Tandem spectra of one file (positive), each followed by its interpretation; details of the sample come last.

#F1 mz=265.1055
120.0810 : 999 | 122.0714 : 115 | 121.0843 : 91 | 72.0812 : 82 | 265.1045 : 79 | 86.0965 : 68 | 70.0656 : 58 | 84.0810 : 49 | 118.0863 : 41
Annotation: By mass alone: 120.0810 C8H10N+, 86.0965 C5H12N+, 72.0812 C4H10N+, 70.0656 C4H8N+. Often a marker: 120.0810 (phenylalanine immonium); isomers are possible. Retention 1.6 min.

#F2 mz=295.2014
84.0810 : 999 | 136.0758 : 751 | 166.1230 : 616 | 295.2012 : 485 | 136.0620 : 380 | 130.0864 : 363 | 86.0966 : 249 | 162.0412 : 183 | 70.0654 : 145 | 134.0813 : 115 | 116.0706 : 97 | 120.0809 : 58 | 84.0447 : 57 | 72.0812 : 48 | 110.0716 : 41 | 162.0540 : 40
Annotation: Tentative composition C16H27N2O3+. Estimated probability 0.76. Retention 1.7 min.
Peak formulas, by exact mass: 70.0654: C4H8N+; 72.0812: C4H10N+; 84.0447: C4H6NO+; 84.0810: C5H10N+; 86.0966: C5H12N+; 116.0706: C5H10NO2+; 120.0809: C8H10N+; 130.0864: C6H12NO2+; 134.0813: C5H12NO3+; 136.0758: C8H10NO+; 166.1230: C10H16NO+; 295.2012: C16H27N2O3+ (precursor)

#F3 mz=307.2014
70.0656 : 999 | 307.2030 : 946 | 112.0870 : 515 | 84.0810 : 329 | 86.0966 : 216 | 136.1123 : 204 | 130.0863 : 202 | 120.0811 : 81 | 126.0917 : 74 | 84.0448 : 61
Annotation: Likely formula C17H26N2O3 ([M+H]+, ion C17H27N2O3+). A better scan would help confirm this. Estimated probability 0.74. Retention 1.8 min.
Peak formulas, by exact mass: 70.0656: C4H8N+; 84.0448: C4H6NO+; 84.0810: C5H10N+; 86.0966: C5H12N+; 120.0811: C8H10N+; 126.0917: C7H12NO+; 130.0863: C6H12NO2+; 136.1123: C9H14N+; 307.2030: C17H27N2O3+ (precursor)
Candidates for C17H26N2O3 [M+H]+, with the chance of each: CC(=O)NC(CCCCNCCCc1ccccc1)C(=O)O (in silico), p=0.11; something else, p=0.89

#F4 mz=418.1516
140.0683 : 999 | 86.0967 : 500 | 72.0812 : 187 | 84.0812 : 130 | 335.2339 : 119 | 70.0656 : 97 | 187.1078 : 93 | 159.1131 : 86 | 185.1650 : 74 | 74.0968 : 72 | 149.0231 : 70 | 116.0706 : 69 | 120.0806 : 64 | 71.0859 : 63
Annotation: By mass alone: 159.1131 C7H15N2O2+, 120.0806 C8H10N+, 116.0706 C5H10NO2+, 86.0967 C5H12N+, 84.0812 C5H10N+, 74.0968 C4H12N+, 72.0812 C4H10N+, 71.0859 C5H11+, 70.0656 C4H8N+. Often a marker: 86.0967 (leucine or isoleucine immonium); isomers are possible. Retention 2.1 min.

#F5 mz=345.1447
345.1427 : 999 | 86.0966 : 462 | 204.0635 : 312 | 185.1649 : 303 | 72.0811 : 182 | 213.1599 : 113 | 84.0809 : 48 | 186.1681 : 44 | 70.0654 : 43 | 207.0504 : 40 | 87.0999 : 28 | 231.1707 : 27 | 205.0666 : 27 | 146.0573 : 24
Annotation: The ion is C18H21N2O5+. This ion alone may not settle the call. Retention 2.4 min.

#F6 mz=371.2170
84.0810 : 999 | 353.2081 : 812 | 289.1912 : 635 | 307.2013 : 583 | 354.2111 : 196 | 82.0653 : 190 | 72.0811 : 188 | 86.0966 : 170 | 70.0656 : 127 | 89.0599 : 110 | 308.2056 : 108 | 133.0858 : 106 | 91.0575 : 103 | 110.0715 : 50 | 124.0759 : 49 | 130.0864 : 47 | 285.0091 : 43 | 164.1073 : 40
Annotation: Tentative composition C18H31N2O6+. Estimated probability 0.77. Retention 2.4 min.
Peak formulas, by exact mass: 70.0656: C4H8N+; 72.0811: C4H10N+; 82.0653: C5H8N+; 84.0810: C5H10N+; 86.0966: C5H12N+; 89.0599: C4H9O2+; 124.0759: C7H10NO+; 130.0864: C6H12NO2+; 133.0858: C6H13O3+; 164.1073: C10H14NO+; 289.1912: C17H25N2O2+; 307.2013: C17H27N2O3+; 353.2081: C18H29N2O5+

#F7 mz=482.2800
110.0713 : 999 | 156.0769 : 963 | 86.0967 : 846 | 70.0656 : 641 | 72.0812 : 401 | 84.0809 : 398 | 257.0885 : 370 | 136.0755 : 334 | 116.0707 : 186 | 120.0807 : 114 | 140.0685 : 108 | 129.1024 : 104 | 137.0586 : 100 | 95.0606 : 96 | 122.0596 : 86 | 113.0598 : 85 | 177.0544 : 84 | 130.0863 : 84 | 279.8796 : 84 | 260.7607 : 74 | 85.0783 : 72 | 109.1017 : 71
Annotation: By mass alone: 120.0807 C8H10N+, 116.0707 C5H10NO2+, 109.1017 C8H13+, 95.0606 C5H7N2+, 86.0967 C5H12N+, 84.0809 C5H10N+, 72.0812 C4H10N+, 70.0656 C4H8N+. Often a marker: 86.0967 (leucine or isoleucine immonium), 84.0809 (lysine or pipecolate immonium), 70.0656 (proline immonium); isomers are possible. Retention 2.4 min.

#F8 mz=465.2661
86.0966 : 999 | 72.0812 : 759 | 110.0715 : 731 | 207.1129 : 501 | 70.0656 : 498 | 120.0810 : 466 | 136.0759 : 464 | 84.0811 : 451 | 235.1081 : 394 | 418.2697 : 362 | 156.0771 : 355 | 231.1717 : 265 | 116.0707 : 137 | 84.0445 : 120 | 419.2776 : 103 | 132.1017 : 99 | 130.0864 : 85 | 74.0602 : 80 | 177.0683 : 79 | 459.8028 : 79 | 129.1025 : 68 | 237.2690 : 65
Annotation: Likely formula C21H38N4O6 ([M+Na]+, ion C21H38N4NaO6+). This ion alone may not settle the call. Estimated probability 0.72. Retention 2.4 min.
Peak formulas, by exact mass: 70.0656: C4H8N+; 72.0812: C4H10N+; 74.0602: C3H8NO+; 84.0445: C4H6NO+; 84.0811: C5H10N+; 86.0966: C5H12N+; 110.0715: C5H8N3+; 116.0707: C5H10NO2+; 120.0810: C8H10N+; 129.1025: C6H13N2O+; 130.0864: C6H12NO2+; 132.1017: C6H14NO2+; 136.0759: C8H10NO+; 156.0771: C6H10N3O2+; 207.1129: C11H15N2O2+; 235.1081: C12H15N2O3+

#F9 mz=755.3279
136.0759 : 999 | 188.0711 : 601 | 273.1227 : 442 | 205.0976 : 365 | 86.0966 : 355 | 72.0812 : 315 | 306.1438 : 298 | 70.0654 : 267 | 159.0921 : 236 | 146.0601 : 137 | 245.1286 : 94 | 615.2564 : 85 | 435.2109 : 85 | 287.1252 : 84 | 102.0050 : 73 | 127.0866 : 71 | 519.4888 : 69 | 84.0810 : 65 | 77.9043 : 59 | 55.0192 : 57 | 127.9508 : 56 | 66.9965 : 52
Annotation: Tentative composition C36H47N6O12+. Estimated probability 0.70. Retention 2.7 min.
Peak formulas, by exact mass: 70.0654: C4H8N+; 72.0812: C4H10N+; 84.0810: C5H10N+; 86.0966: C5H12N+; 127.0866: C6H11N2O+; 136.0759: C8H10NO+; 146.0601: C9H8NO+; 159.0921: C10H11N2+; 188.0711: C11H10NO2+; 205.0976: C11H13N2O2+; 245.1286: C14H17N2O2+; 273.1227: C15H17N2O3+; 615.2564: C31H39N2O11+

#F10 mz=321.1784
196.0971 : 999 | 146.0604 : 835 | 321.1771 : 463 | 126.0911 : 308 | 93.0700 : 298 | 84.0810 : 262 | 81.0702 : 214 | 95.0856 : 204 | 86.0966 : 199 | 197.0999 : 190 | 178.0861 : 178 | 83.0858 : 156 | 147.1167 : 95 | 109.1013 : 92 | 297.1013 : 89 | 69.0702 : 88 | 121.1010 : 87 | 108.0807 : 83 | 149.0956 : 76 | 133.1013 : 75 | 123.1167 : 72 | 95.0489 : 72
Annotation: By mass alone: 147.1167 C11H15+, 133.1013 C10H13+, 123.1167 C9H15+, 109.1013 C8H13+, 108.0807 C7H10N+, 95.0856 C7H11+, 93.0700 C7H9+, 86.0966 C5H12N+, 84.0810 C5H10N+, 83.0858 C6H11+, 81.0702 C6H9+, 69.0702 C5H9+. Often a marker: 86.0966 (leucine or isoleucine immonium), 84.0810 (lysine or pipecolate immonium); isomers are possible. Retention 2.7 min.

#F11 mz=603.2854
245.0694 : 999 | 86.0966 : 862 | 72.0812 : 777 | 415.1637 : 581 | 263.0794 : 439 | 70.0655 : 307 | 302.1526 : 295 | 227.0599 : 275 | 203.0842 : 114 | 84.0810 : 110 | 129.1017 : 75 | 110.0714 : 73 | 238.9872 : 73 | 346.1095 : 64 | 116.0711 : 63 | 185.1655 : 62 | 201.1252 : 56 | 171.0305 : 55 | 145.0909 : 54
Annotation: By mass alone: 116.0711 C5H10NO2+, 86.0966 C5H12N+, 84.0810 C5H10N+, 72.0812 C4H10N+, 70.0655 C4H8N+. Often a marker: 86.0966 (leucine or isoleucine immonium), 70.0655 (proline immonium); isomers are possible. Retention 2.7 min.

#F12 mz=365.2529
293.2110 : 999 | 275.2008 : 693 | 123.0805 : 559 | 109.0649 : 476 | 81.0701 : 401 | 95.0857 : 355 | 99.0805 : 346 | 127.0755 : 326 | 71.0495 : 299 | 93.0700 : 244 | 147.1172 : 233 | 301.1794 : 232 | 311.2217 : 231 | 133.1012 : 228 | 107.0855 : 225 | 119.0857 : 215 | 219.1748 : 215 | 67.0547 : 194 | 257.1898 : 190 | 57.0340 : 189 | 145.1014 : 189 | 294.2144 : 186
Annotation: Likely formula C18H36O7 ([M+H]+, ion C18H37O7+). Estimated probability 0.73. Retention 2.8 min.
Peak formulas, by exact mass: 57.0340: C3H5O+; 67.0547: C5H7+; 71.0495: C4H7O+; 81.0701: C6H9+; 93.0700: C7H9+; 95.0857: C7H11+; 99.0805: C6H11O+; 107.0855: C8H11+; 109.0649: C7H9O+; 119.0857: C9H11+; 123.0805: C8H11O+; 127.0755: C7H11O2+; 133.1012: C10H13+; 145.1014: C11H13+; 147.1172: C11H15+; 219.1748: C15H23O+; 275.2008: C18H27O2+; 293.2110: C18H29O3+; 311.2217: C18H31O4+

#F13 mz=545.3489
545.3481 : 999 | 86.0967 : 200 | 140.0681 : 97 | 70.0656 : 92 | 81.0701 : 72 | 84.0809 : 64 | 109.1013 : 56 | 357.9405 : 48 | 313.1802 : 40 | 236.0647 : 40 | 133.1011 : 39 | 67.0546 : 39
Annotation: By mass alone: 133.1011 C10H13+, 109.1013 C8H13+, 86.0967 C5H12N+, 84.0809 C5H10N+, 81.0701 C6H9+, 70.0656 C4H8N+, 67.0546 C5H7+. Often a marker: 86.0967 (leucine or isoleucine immonium), 84.0809 (lysine or pipecolate immonium), 70.0656 (proline immonium); isomers are possible. Retention 3.3 min.

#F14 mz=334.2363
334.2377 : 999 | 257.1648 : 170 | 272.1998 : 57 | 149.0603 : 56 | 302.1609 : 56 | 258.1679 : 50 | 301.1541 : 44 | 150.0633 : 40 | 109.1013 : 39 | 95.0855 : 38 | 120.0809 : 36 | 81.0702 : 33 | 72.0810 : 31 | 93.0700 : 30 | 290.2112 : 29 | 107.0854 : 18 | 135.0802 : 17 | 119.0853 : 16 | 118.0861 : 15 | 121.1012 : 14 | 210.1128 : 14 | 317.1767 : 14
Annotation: Tentative composition C20H32NO3+. Estimated probability 0.89. Retention 3.3 min.
Peak formulas, by exact mass: 72.0810: C4H10N+; 81.0702: C6H9+; 93.0700: C7H9+; 95.0855: C7H11+; 107.0854: C8H11+; 109.1013: C8H13+; 118.0861: C5H12NO2+; 119.0853: C9H11+; 120.0809: C8H10N+; 135.0802: C9H11O+; 149.0603: C9H9O2+; 210.1128: C11H16NO3+; 272.1998: C18H26NO+; 290.2112: C18H28NO2+; 334.2377: C20H32NO3+ (precursor)

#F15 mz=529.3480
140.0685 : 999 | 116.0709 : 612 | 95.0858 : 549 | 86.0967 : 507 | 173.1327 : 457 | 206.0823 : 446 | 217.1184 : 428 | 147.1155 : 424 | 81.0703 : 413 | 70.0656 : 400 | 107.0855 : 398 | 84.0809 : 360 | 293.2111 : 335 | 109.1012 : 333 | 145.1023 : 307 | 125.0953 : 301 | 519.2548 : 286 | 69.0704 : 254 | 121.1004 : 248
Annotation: By mass alone: 173.1327 C13H17+, 145.1023 C11H13+, 116.0709 C5H10NO2+, 109.1012 C8H13+, 107.0855 C8H11+, 95.0858 C7H11+, 86.0967 C5H12N+, 84.0809 C5H10N+, 81.0703 C6H9+, 70.0656 C4H8N+, 69.0704 C5H9+. Often a marker: 86.0967 (leucine or isoleucine immonium), 84.0809 (lysine or pipecolate immonium), 70.0656 (proline immonium); isomers are possible. Retention 3.5 min.

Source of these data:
Organism or sample type: Mus musculus
Instrument: Q Exactive
Run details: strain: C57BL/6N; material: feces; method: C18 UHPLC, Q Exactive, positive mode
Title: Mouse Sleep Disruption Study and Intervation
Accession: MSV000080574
